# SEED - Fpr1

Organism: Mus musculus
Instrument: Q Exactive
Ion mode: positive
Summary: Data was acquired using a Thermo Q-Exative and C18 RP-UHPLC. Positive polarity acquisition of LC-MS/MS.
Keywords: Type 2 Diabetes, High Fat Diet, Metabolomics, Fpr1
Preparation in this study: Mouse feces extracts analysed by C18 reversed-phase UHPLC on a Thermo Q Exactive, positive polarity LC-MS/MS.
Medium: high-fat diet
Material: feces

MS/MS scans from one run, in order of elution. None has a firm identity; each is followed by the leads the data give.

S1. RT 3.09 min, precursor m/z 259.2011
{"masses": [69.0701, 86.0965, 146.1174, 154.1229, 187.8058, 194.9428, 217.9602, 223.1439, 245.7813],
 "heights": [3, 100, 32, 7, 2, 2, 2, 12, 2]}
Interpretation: Tentatively Leu-leu-ome, COC(=O)C(CC(C)C)NC(=O)C(N)CC(C)C or a related isomer (C13H26N2O3, [M+H]+). Likely class: Carboxylic acids and derivatives. Estimated probability 0.51.
Fragment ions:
- 154.1229 = C9H16NO+
- 146.1174 = C7H16NO2+
- 86.0965 = C5H12N+
Ranked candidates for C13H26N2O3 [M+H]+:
- 0.51 Leu-leu-ome, COC(=O)C(CC(C)C)NC(=O)C(N)CC(C)C
- 0.49 none of these

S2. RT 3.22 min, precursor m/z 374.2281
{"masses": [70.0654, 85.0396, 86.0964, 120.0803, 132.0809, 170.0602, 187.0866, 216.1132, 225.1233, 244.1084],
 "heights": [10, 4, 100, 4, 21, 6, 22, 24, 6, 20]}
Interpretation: Ion formula probably C17H32N3O6+. Another ion of the same compound would help confirm this. Estimated probability 0.79.
Fragment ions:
- 244.1084 = C15H16O3+•
- 225.1233 = C11H17N2O3+
- 187.0866 = C11H11N2O+
- 170.0602 = C11H8NO+
- 132.0809 = C9H10N+
- 120.0803 = C8H10N+
- 86.0964 = C5H12N+
- 85.0396 = C3H5N2O+
- 70.0654 = C4H8N+

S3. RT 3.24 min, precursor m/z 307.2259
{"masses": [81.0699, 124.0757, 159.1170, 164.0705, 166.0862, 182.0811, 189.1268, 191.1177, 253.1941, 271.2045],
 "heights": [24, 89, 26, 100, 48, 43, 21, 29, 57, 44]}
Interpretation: The ion is C19H31O3+. A better scan would help confirm this. Some main peaks are unassigned, so the spectrum may be mixed.

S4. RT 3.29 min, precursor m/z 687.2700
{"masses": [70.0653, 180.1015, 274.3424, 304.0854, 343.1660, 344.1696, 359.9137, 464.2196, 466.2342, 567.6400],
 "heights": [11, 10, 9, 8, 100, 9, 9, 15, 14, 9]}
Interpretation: Fragments with one fitting formula: 70.0653 C4H8N+. Ranked ion formulas (unconfirmed): C41H39N2O8+, score 0.09. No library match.

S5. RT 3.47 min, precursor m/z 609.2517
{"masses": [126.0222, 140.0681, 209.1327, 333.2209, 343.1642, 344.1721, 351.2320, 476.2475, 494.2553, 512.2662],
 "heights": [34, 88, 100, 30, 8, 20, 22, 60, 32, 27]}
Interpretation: Ion formula probably C26H45N2O10S2+. Likely class: Steroids and steroid derivatives. Estimated probability 0.76.
Fragment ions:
- 512.2662 = C26H42NO7S+ (loss of H3NO3S)
- 476.2475 = C22H38NO10+
- 344.1721 = C17H30NO2S2+
- 126.0222 = C2H8NO3S+
Ranked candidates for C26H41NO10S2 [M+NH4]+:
- 0.11 CC(CCC(=O)NCCS(=O)(=O)O)C1CCC2C3C(=O)CC4CC(=O)CCC4(C)C3CC(OS(=O)(=O)O)C12C (in silico)
- 0.04 CC(CCC(=O)NCCS(=O)(=O)O)C1CCC2C3C(OS(=O)(=O)O)CC4=CC(=O)CCC4(C)C3CC(O)C12C (in silico)
- 0.85 none of these

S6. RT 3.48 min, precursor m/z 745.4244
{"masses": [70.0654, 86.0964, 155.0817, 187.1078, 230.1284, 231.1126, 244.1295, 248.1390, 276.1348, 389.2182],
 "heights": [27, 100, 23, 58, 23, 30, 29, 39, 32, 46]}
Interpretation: Ion formula probably C36H57N8O9+. Likely class: Polypeptides. Estimated probability 0.69.
Fragment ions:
- 276.1348 = C14H18N3O3+
- 248.1390 = C13H18N3O2+
- 244.1295 = C10H18N3O4+
- 231.1126 = C13H15N2O2+
- 230.1284 = C13H16N3O+
- 187.1078 = C8H15N2O3+
- 155.0817 = C7H11N2O2+
- 86.0964 = C5H12N+
- 70.0654 = C4H8N+

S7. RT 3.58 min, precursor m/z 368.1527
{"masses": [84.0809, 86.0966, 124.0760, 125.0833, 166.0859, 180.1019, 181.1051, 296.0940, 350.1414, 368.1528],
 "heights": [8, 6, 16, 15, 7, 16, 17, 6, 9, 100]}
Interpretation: Losses from the precursor: H2O to 350.1414. Ranked ion formulas (unconfirmed): C18H26NO5S+, score 0.89. Top candidate: [M+H]+ of C18H25NO5S. Under C18H26NO5S+: peaks explained: 350.1414 C18H24NO4S+, 296.0940 C14H18NO4S+, 181.1051 C11H17S+, 180.1019 C10H14NO2+, 166.0859 C9H12NO2+, 124.0760 C7H10NO+, 86.0966 C5H12N+, 84.0809 C5H10N+. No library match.

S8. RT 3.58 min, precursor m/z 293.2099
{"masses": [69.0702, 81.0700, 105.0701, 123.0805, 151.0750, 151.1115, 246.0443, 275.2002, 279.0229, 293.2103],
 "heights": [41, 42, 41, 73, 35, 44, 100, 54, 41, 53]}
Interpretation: Ion formula probably C18H29O3+. Estimated probability 0.80.
Fragment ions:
- 293.2103 = C18H29O3+ (precursor)
- 275.2002 = C18H27O2+ (loss of H2O)
- 151.1115 = C10H15O+
- 151.0750 = C9H11O2+
- 123.0805 = C8H11O+
- 105.0701 = C8H9+
- 81.0700 = C6H9+
- 69.0702 = C5H9+

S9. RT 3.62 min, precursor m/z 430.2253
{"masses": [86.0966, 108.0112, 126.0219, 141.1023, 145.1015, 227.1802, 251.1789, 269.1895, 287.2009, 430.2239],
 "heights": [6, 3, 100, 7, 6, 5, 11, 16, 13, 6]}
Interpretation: Ion formula probably C21H36NO6S+. Estimated probability 0.59.
Fragment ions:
- 430.2239 = C21H36NO6S+ (precursor)
- 287.2009 = C19H27O2+
- 269.1895 = C19H25O+
- 251.1789 = C19H23+
- 227.1802 = C17H23+
- 145.1015 = C11H13+
- 126.0219 = C2H8NO3S+
- 86.0966 = C5H12N+

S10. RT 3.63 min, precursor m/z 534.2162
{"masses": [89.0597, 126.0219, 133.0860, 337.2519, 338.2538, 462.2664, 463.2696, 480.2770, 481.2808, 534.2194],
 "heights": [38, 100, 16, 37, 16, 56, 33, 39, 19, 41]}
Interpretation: Fragments with one fitting formula: 133.0860 C6H13O3+, 89.0597 C4H9O2+. No confident formula. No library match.

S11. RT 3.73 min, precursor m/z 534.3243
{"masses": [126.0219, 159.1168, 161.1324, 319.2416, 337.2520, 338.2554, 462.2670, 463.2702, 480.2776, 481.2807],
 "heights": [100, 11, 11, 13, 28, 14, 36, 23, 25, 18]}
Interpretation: Fragments with one fitting formula: 161.1324 C12H17+, 159.1168 C12H15+. No confident formula. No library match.

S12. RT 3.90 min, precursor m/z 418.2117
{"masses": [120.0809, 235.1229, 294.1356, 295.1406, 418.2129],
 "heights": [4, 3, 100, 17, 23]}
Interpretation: No confident formula. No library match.

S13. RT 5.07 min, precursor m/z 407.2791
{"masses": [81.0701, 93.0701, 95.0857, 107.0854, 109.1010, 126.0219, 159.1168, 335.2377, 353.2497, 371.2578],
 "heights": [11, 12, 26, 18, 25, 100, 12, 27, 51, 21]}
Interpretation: Likely formula C24H38O5 ([M+H]+, ion C24H39O5+). Likely class: Steroids and steroid derivatives. Estimated probability 0.91.
Fragment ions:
- 371.2578 = C24H35O3+ (loss of 2 H2O)
- 335.2377 = C24H31O+ (loss of H8O4)
- 159.1168 = C12H15+
- 109.1010 = C8H13+
- 107.0854 = C8H11+
- 95.0857 = C7H11+
- 93.0701 = C7H9+
- 81.0701 = C6H9+

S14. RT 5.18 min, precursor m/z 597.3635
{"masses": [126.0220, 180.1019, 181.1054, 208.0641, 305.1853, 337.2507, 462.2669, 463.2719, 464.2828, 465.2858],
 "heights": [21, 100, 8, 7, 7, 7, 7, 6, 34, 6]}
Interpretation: Tentatively Stercobilinogen, CCC1C(=O)NC(Cc2[nH]c(Cc3[nH]c(CC4NC(=O)C(C)C4CC)c(C)c3CCC(=O)O)c(CCC(=O)O)c2C)C1C (C33H48N4O6, [M+H]+). Another ion of the same compound would help confirm this. Estimated probability 0.68.
Fragment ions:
- 464.2828 = C32H36N2O+•
- 305.1853 = C17H25N2O3+
- 180.1019 = C10H14NO2+

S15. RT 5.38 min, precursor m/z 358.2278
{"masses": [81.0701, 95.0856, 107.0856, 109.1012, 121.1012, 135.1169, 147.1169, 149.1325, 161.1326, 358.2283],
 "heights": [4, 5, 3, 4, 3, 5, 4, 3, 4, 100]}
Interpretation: Fragments with one fitting formula: 161.1326 C12H17+, 149.1325 C11H17+, 147.1169 C11H15+, 135.1169 C10H15+, 121.1012 C9H13+, 109.1012 C8H13+, 107.0856 C8H11+, 95.0856 C7H11+, 81.0701 C6H9+. Ranked ion formulas (unconfirmed): C24H28N3+, score 0.41. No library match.

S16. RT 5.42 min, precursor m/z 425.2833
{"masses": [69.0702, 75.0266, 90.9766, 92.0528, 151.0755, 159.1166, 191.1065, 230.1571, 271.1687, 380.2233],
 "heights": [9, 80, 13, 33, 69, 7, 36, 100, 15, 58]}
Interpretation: Fragments with one fitting formula: 159.1166 C12H15+, 151.0755 C9H11O2+, 69.0702 C5H9+. Ranked ion formulas (unconfirmed): C23H41N2O3S+, score 0.47. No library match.

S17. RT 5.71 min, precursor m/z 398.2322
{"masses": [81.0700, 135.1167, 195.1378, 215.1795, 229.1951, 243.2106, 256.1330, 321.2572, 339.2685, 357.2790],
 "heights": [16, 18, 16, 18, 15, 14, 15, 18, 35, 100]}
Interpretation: Ion formula probably C24H32NO4+. This spectrum alone may not be enough to confirm it. Estimated probability 0.74.
Fragment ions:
- 256.1330 = C16H18NO2+
- 243.2106 = C18H27+
- 229.1951 = C17H25+
- 215.1795 = C16H23+
- 195.1378 = C12H19O2+
- 135.1167 = C10H15+
- 81.0700 = C6H9+

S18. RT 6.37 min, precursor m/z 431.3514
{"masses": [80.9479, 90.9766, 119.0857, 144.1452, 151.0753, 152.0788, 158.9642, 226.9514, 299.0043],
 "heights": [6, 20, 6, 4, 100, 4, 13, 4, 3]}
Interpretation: Ion formula probably C28H47O3+. Estimated probability 0.51.
Fragment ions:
- 151.0753 = C9H11O2+
- 119.0857 = C9H11+
Ranked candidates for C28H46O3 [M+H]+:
- 0.06 Cc1c(O)cc2c(c1C)OC(C)(CCCC(C)CCCC(C)CCCC(C)C)CC2=O
- 0.04 Cc1c(O)cc2c(c1C)OC(C)(CCCC(C)CCCC(C)CCC1OC1(C)C)CC2 (in silico)
- 0.03 Cc1c(O)cc2c(c1C)OC(C)(CCCC(C)CCCC(C)CCCC(C)C=O)CC2 (in silico)
- 0.87 none of these

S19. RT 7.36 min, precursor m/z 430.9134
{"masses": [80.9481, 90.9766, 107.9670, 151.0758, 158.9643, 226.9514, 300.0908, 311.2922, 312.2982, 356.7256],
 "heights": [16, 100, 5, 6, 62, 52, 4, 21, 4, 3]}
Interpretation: Reads as salt cluster ion (C6H6O12Na7+). Estimated probability 0.84.

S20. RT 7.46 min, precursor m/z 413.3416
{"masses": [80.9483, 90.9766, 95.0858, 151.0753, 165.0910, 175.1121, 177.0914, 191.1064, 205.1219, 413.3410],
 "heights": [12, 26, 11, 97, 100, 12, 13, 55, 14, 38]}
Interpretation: Tentatively CC(C)=CCCC(C)CCCC(C)=CCCC1(C)CCc2cc(O)c(C)c(C)c2O1 or a related isomer (C28H44O2, [M+H]+). A better scan would help confirm this. Estimated probability 0.52.
Fragment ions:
- 413.3410 = C28H45O2+ (precursor)
- 205.1219 = C13H17O2+
- 191.1064 = C12H15O2+
- 177.0914 = C11H13O2+
- 175.1121 = C12H15O+
- 165.0910 = C10H13O2+
- 151.0753 = C9H11O2+
- 95.0858 = C7H11+
Ranked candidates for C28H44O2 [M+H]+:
- 0.33 CC(C)=CCCC(C)CCCC(C)=CCCC1(C)CCc2cc(O)c(C)c(C)c2O1
- 0.18 CC(=CCCC1(C)CCc2c(C)c(O)cc(C)c2O1)CCC=C(C)CCCC(C)C
- 0.03 C=CC(C(C)CCC=C(C)CCCC(C)C)C1(C)CCc2c(C)c(O)cc(C)c2O1
- 0.46 none of these
